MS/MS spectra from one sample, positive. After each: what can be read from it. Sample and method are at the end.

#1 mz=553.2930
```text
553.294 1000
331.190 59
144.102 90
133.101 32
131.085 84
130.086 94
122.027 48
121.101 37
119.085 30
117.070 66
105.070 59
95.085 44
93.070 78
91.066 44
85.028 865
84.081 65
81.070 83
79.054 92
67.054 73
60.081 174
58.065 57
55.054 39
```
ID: Ion formula probably C26H46N2NaO7S+. This ion alone may not settle the call. Observed at 336 s.
Fragment ions: 553.294: C26H46N2NaO7S+ (precursor) | 331.190: C15H32NaO4S+ | 144.102: C7H14NO2+ | 131.085: C10H11+ | 130.086: C6H12NO2+ | 122.027: C3H8NO2S+ | 121.101: C9H13+ | 117.070: C9H9+ | 105.070: C8H9+ | 95.085: C7H11+ | 93.070: C7H9+ | 85.028: C4H5O2+ | 84.081: C5H10N+ | 81.070: C6H9+ | 79.054: C6H7+ | 67.054: C5H7+ | 60.081: C3H10N+ | 58.065: C3H8N+ | 55.054: C4H7+

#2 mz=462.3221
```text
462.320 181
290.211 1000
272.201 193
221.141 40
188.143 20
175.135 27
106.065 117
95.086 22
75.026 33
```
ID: Small ions: 106.065 C7H8N+. Candidate ion formulas, none certain: C27H44NO5+ 0.20. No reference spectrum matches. Observed at 341 s.

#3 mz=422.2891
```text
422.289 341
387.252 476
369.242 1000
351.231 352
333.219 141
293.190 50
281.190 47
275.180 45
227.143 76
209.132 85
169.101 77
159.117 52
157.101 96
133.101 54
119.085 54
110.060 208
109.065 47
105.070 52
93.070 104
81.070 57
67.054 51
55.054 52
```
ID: Ion formula probably C24H40NO5+. Class: Steroids and steroid derivatives. Observed at 343 s.
Fragment ions: 422.289: C24H40NO5+ (precursor) | 387.252: C24H35O4+ (loss of H2O + NH3) | 369.242: C24H33O3+ (loss of 2 H2O + NH3) | 351.231: C24H31O2+ (loss of H9NO3) | 293.190: C21H25O+ (loss of C3H15NO4) | 275.180: C21H23+ (loss of C3H17NO5) | 227.143: C16H19O+ (loss of C8H21NO4) | 209.132: C16H17+ | 169.101: C13H13+ | 159.117: C12H15+ | 157.101: C12H13+ | 133.101: C10H13+ | 119.085: C9H11+ | 109.065: C7H9O+ | 105.070: C8H9+ | 93.070: C7H9+ | 81.070: C6H9+ | 67.054: C5H7+ | 55.054: C4H7+

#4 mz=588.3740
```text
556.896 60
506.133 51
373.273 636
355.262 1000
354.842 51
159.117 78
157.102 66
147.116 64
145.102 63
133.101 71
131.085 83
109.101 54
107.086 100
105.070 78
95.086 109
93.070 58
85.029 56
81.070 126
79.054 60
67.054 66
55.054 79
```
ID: The ion is C30H54NO10+. Much of the strong signal is not assigned to this ion. Observed at 344 s.

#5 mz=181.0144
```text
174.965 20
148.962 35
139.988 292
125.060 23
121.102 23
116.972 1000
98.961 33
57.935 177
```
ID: Likely inorganic or metal-containing ion. Observed at 348 s.

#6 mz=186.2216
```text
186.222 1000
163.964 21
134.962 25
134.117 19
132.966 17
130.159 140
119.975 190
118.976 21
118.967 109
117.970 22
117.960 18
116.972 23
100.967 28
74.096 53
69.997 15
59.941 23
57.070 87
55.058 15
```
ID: The ion is C12H28N+. Observed at 349 s.

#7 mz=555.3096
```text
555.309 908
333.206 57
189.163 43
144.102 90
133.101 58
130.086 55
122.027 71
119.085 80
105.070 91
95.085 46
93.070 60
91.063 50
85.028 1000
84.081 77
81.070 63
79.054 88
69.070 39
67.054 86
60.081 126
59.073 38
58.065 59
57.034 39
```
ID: Ion formula probably C28H47N2O7S+. This ion alone may not settle the call. Observed at 349 s.
Fragment ions: 555.309: C28H47N2O7S+ (precursor) | 333.206: C20H29O4+ | 189.163: C14H21+ | 144.102: C7H14NO2+ | 133.101: C10H13+ | 130.086: C6H12NO2+ | 122.027: C3H8NO2S+ | 119.085: C9H11+ | 105.070: C8H9+ | 95.085: C7H11+ | 93.070: C7H9+ | 85.028: C4H5O2+ | 84.081: C5H10N+ | 81.070: C6H9+ | 79.054: C6H7+ | 67.054: C5H7+ | 60.081: C3H10N+ | 58.065: C3H8N+

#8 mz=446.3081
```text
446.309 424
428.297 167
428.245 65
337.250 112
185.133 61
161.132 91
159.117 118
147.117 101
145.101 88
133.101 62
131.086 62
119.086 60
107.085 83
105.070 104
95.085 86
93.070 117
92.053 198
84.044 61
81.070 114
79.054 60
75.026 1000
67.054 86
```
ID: Ion formula probably C27H44NO2S+. Observed at 352 s.
Ranked candidates: CSCCNC(=O)CCC(C)C1CCC2C3C(O)C(O)C4CC(O)CCC4(C)C3CCC12C as [M+H-2H2O]+ 0.17 | CSCCNC(=O)CCC(C)C1CCC2C3C(O)CC4CC(=O)CCC4(C)C3CCC12C as [M+H-H2O]+ (in silico) 0.06 | something else 0.77
Fragment ions: 446.309: C27H44NO2S+ (precursor) | 428.297: C27H42NOS+ (loss of H2O) | 185.133: C14H17+ | 161.132: C12H17+ | 159.117: C12H15+ | 147.117: C11H15+ | 145.101: C11H13+ | 133.101: C10H13+ | 131.086: C10H11+ | 119.086: C9H11+ | 107.085: C8H11+ | 105.070: C8H9+ | 95.085: C7H11+ | 93.070: C7H9+ | 92.053: C3H10NS+ | 84.044: C4H6NO+ | 81.070: C6H9+ | 79.054: C6H7+ | 75.026: C3H7S+ | 67.054: C5H7+

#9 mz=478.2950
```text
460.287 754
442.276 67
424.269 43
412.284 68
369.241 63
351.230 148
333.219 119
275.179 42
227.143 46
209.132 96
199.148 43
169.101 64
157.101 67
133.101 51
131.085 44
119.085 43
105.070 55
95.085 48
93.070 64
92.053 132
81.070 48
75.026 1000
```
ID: Small ions: 169.101 C13H13+, 157.101 C12H13+, 133.101 C10H13+, 105.070 C8H9+, 93.070 C7H9+. No formula scored well. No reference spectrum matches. Observed at 355 s.

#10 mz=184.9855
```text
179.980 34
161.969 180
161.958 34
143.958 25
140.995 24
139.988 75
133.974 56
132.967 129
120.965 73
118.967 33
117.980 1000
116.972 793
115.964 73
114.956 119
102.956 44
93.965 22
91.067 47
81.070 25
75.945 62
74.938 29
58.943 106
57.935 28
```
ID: Likely inorganic or metal-containing ion. Observed at 355 s.

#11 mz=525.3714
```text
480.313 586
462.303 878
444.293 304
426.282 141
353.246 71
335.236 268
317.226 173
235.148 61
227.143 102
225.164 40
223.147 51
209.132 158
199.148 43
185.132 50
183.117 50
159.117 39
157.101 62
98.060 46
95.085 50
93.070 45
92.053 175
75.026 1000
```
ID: Neutral losses: C2H7N to 480.313. Candidate ion formulas, none certain: C29H53N2O4S+ 0.71. Under C29H53N2O4S+: fragment formulas: 480.313 C27H46NO4S+, 462.303 C27H44NO3S+, 444.293 C27H42NO2S+, 426.282 C27H40NOS+, 353.246 C16H37N2O4S+, 335.236 C16H35N2O3S+, 317.226 C16H33N2O2S+, 227.143 C16H19O+, 199.148 C15H19+, 185.132 C14H17+, 183.117 C14H15+, 157.101 C12H13+, 98.060 C5H8NO+, 95.085 C7H11+, 93.070 C7H9+, 92.053 C3H10NS+, 75.026 C3H7S+. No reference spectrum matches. Observed at 357 s.

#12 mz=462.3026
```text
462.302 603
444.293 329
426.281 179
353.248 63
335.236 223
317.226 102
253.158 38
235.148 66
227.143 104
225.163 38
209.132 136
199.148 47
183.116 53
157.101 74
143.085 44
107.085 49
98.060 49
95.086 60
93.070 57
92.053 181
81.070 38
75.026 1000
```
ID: Ion formula probably C27H44NO3S+. Observed at 357 s.
Fragment ions: 462.302: C27H44NO3S+ (precursor) | 444.293: C27H42NO2S+ (loss of H2O) | 426.281: C27H40NOS+ (loss of 2 H2O) | 353.248: C24H33O2+ (loss of C3H11NOS) | 335.236: C24H31O+ (loss of C3H13NO2S) | 317.226: C24H29+ (loss of C3H15NO3S) | 235.148: C18H19+ | 227.143: C16H19O+ | 209.132: C16H17+ | 199.148: C15H19+ | 183.116: C14H15+ | 157.101: C12H13+ | 143.085: C11H11+ | 107.085: C8H11+ | 98.060: C5H8NO+ | 95.086: C7H11+ | 93.070: C7H9+ | 92.053: C3H10NS+ | 75.026: C3H7S+

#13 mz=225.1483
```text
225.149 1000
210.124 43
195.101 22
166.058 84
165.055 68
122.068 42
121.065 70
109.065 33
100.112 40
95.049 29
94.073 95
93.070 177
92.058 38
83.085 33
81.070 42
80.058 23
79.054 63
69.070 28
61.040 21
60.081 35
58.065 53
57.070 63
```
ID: Likely formula C13H20O3 ([M+H]+, ion C13H21O3+). Observed at 359 s.
Fragment ions: 225.149: C13H21O3+ (precursor) | 210.124: C12H18O3+• | 195.101: C11H15O3+ (loss of C2H6) | 121.065: C8H9O+ (loss of C5H12O2) | 109.065: C7H9O+ (loss of C6H12O2) | 95.049: C6H7O+ (loss of C7H14O2) | 93.070: C7H9+ (loss of C6H12O3) | 83.085: C6H11+ (loss of C7H10O3) | 81.070: C6H9+ (loss of C7H12O3) | 79.054: C6H7+ (loss of C7H14O3) | 69.070: C5H9+ (loss of C8H12O3) | 57.070: C4H9+ (loss of C9H12O3)

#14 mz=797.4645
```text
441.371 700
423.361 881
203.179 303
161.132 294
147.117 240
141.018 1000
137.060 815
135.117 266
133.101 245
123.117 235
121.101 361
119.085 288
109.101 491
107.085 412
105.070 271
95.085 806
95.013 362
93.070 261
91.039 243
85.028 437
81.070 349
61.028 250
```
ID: Tentatively Soyasaponin III, CC1(C)CC(O)C2(C)CCC3(C)C(=CCC4C5(C)CCC(OC6OC(C(=O)O)C(O)C(O)C6OC6OC(CO)C(O)C(O)C6O)C(C)(CO)C5CCC43C)C2C1 or a related isomer (C42H68O14, [M+H]+). Observed at 361 s.
Ranked candidates for C42H68O14 [M+H]+: Soyasaponin III, CC1(C)CC(O)C2(C)CCC3(C)C(=CCC4C5(C)CCC(OC6OC(C(=O)O)C(O)C(O)C6OC6OC(CO)C(O)C(O)C6O)C(C)(CO)C5CCC43C)C2C1 0.29 | something else 0.71
Fragment ions: 441.371: C30H49O2+ | 423.361: C30H47O+ | 203.179: C15H23+ | 161.132: C12H17+ | 147.117: C11H15+ | 141.018: C6H5O4+ | 137.060: C8H9O2+ | 135.117: C10H15+ | 133.101: C10H13+ | 123.117: C9H15+ | 121.101: C9H13+ | 119.085: C9H11+ | 109.101: C8H13+ | 107.085: C8H11+ | 105.070: C8H9+ | 95.085: C7H11+ | 95.013: C5H3O2+ | 93.070: C7H9+ | 91.039: C3H7O3+ | 85.028: C4H5O2+ | 81.070: C6H9+ | 61.028: C2H5O2+

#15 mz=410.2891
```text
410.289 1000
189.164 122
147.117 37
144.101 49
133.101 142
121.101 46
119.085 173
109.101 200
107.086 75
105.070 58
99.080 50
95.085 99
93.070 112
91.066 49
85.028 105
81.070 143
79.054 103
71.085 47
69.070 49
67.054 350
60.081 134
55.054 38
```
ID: Likely formula C23H39NO5 ([M+H]+, ion C23H40NO5+). Observed at 362 s.
Fragment ions: 410.289: C23H40NO5+ (precursor) | 189.164: C14H21+ | 147.117: C11H15+ | 144.101: C7H14NO2+ | 133.101: C10H13+ | 121.101: C9H13+ | 119.085: C9H11+ | 109.101: C8H13+ | 107.086: C8H11+ | 105.070: C8H9+ | 99.080: C6H11O+ | 95.085: C7H11+ | 93.070: C7H9+ | 85.028: C4H5O2+ | 81.070: C6H9+ | 79.054: C6H7+ | 71.085: C5H11+ | 69.070: C5H9+ | 67.054: C5H7+ | 60.081: C3H10N+ | 55.054: C4H7+

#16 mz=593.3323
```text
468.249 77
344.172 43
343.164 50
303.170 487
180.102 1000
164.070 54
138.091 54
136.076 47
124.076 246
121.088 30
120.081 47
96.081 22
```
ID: Likely Urobilinogen, CCC1=C(C)C(Cc2[nH]c(Cc3[nH]c(CC4NC(=O)C(C)=C4CC)c(C)c3CCC(=O)O)c(CCC(=O)O)c2C)NC1=O (C33H44N4O6, [M+H]+). Observed at 363 s.
Ranked candidates for C33H44N4O6 [M+H]+: Urobilinogen, CCC1=C(C)C(Cc2[nH]c(Cc3[nH]c(CC4NC(=O)C(C)=C4CC)c(C)c3CCC(=O)O)c(CCC(=O)O)c2C)NC1=O 0.71 | CCC1=C(C)C(Cc2[nH]c(Cc3[nH]c(CC4NC(=O)C(CC)=C4C)c(C)c3CCC(=O)O)c(CCC(=O)O)c2C)NC1=O 0.06 | something else 0.23
Fragment ions: 468.249: C26H34N3O5+ (loss of C7H11NO) | 343.164: C19H23N2O4+ | 303.170: C17H23N2O3+ | 180.102: C10H14NO2+ | 164.070: C9H10NO2+ | 138.091: C8H12NO+ | 136.076: C8H10NO+ | 124.076: C7H10NO+ | 120.081: C8H10N+

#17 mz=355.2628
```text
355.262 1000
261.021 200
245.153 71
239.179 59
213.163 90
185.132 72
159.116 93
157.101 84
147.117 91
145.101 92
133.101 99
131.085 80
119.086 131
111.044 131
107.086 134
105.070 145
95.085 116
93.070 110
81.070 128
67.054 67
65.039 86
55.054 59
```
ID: Small ions: 159.116 C12H15+, 157.101 C12H13+, 147.117 C11H15+, 145.101 C11H13+, 133.101 C10H13+, 131.085 C10H11+, 119.086 C9H11+, 111.044 C6H7O2+, 107.086 C8H11+, 105.070 C8H9+, 95.085 C7H11+, 93.070 C7H9+, 81.070 C6H9+, 67.054 C5H7+, 65.039 C5H5+, 55.054 C4H7+. No formula scored well. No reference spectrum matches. Observed at 366 s.

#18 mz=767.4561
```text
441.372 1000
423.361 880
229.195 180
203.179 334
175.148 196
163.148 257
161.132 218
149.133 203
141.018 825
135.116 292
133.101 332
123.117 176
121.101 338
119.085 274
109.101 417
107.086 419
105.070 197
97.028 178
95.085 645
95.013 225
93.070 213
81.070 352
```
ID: [M+H]+ of C41H66O13; probably Soyasaponin IV, CC1(C)CC(O)C2(C)CCC3(C)C(=CCC4C5(C)CCC(OC6OC(C(=O)O)C(O)C(O)C6OC6OCC(O)C(O)C6O)C(C)(CO)C5CCC43C)C2C1 or a near isomer. Class: Prenol lipids. Observed at 367 s.
Ranked candidates for C41H66O13 [M+H]+: Soyasaponin IV, CC1(C)CC(O)C2(C)CCC3(C)C(=CCC4C5(C)CCC(OC6OC(C(=O)O)C(O)C(O)C6OC6OCC(O)C(O)C6O)C(C)(CO)C5CCC43C)C2C1 0.18 | something else 0.82
Fragment ions: 441.372: C30H49O2+ | 423.361: C30H47O+ | 229.195: C17H25+ | 203.179: C15H23+ | 175.148: C13H19+ | 163.148: C12H19+ | 161.132: C12H17+ | 149.133: C11H17+ | 141.018: C6H5O4+ | 135.116: C10H15+ | 133.101: C10H13+ | 123.117: C9H15+ | 121.101: C9H13+ | 119.085: C9H11+ | 109.101: C8H13+ | 107.086: C8H11+ | 105.070: C8H9+ | 97.028: C5H5O2+ | 95.085: C7H11+ | 95.013: C5H3O2+ | 93.070: C7H9+ | 81.070: C6H9+

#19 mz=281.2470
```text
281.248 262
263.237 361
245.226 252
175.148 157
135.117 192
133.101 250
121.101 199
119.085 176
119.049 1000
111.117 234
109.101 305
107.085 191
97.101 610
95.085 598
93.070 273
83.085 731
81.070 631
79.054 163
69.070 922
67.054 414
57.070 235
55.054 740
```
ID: The ion is C18H33O2+. Class: Fatty Acyls. Observed at 370 s.
Fragment ions: 281.248: C18H33O2+ (precursor) | 263.237: C18H31O+ (loss of H2O) | 245.226: C18H29+ (loss of 2 H2O) | 135.117: C10H15+ (loss of C8H18O2) | 133.101: C10H13+ (loss of C8H20O2) | 121.101: C9H13+ (loss of C9H20O2) | 119.085: C9H11+ (loss of C9H22O2) | 111.117: C8H15+ (loss of C10H18O2) | 109.101: C8H13+ (loss of C10H20O2) | 107.085: C8H11+ (loss of C10H22O2) | 97.101: C7H13+ (loss of C11H20O2) | 95.085: C7H11+ (loss of C11H22O2) | 93.070: C7H9+ (loss of C11H24O2) | 83.085: C6H11+ (loss of C12H22O2) | 81.070: C6H9+ | 79.054: C6H7+ | 69.070: C5H9+ | 67.054: C5H7+ | 57.070: C4H9+ | 55.054: C4H7+

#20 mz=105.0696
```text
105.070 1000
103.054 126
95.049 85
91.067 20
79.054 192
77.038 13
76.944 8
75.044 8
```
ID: The ion is C8H9+. Observed at 371 s.

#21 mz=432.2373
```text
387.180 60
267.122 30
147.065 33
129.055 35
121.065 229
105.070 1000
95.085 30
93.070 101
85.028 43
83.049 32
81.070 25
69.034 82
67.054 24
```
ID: Ion formula probably C24H34NO6+. Observed at 373 s.
Fragment ions: 387.180: C22H27O6+ (loss of C2H7N) | 121.065: C8H9O+ | 105.070: C8H9+ | 93.070: C7H9+ | 85.028: C4H5O2+ | 69.034: C4H5O+

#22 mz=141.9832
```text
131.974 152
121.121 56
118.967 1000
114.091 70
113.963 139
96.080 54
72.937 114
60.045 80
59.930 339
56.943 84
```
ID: Likely inorganic or metal-containing ion. Observed at 374 s.

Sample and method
Organism or sample type: Mus musculus
Acquired on: Q Exactive
Preparation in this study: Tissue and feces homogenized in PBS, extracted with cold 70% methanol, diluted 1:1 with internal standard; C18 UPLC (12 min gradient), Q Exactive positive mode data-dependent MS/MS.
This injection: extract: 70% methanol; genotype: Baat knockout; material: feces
Project: BAAT knockout mouse metabolome
Keywords: Mouse, bile acid, BAAT
Repository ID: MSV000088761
